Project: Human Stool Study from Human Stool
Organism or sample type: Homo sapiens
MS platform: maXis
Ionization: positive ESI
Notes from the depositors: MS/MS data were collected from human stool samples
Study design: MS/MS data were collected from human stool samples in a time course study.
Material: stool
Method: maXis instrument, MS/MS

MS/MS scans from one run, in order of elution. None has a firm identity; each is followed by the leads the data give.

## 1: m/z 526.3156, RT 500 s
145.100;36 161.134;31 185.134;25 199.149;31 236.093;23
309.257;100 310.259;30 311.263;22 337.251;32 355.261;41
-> Not annotated.

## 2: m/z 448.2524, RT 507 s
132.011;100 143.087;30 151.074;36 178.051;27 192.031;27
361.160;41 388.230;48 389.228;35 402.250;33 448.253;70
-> Mass differences fit C2H4O2 to 388.230. By mass alone: 143.087 C11H11+.

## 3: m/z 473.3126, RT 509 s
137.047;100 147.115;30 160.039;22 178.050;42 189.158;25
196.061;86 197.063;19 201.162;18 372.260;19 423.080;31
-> No annotation.

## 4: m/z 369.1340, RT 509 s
117.037;13 137.062;16 145.029;37(C9H5O2+) 146.034;19 149.059;14(C9H9O2+)
161.056;18 177.055;100(C10H9O3+) 254.094;17 285.109;23 355.259;15
-> Tentatively curcumin, COc1cc(C=CC(=O)CC(=O)C=Cc2ccc(O)c(OC)c2)ccc1O or a related isomer (C21H20O6, [M+H]+). Confidence 0.58.

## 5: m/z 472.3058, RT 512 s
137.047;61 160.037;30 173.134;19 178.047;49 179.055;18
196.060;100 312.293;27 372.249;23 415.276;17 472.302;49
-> Tentative composition C28H42NO5+.

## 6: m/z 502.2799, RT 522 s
214.054;13 344.217;13 406.237;100(C26H32NO3+ (loss of C2H8O4)) 407.240;34 424.248;96(C26H34NO4+ (loss of C2H6O3))
425.255;46 426.256;13 466.259;21(C28H36NO5+ (loss of 2 H2O)) 484.272;24(C28H38NO6+ (loss of H2O)) 486.405;22
-> Tentative composition C28H40NO7+. Confidence 0.85.

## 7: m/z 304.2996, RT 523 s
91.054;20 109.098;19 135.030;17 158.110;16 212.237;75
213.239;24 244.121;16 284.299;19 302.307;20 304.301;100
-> Tentative composition C21H38N+. Some main peaks are unassigned, so the spectrum may be mixed.

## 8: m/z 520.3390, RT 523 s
113.060;7(C6H9O2+) 124.999;8(C2H6O4P+) 139.051;42(C4H12O3P+) 141.065;9 184.073;100(C5H15NO4P+)
186.073;7 485.242;7 503.267;8 517.331;19 518.329;19
-> A weak lead: LPC 18:2, C26H50NO7P, [M+H]+. Confidence 0.58.
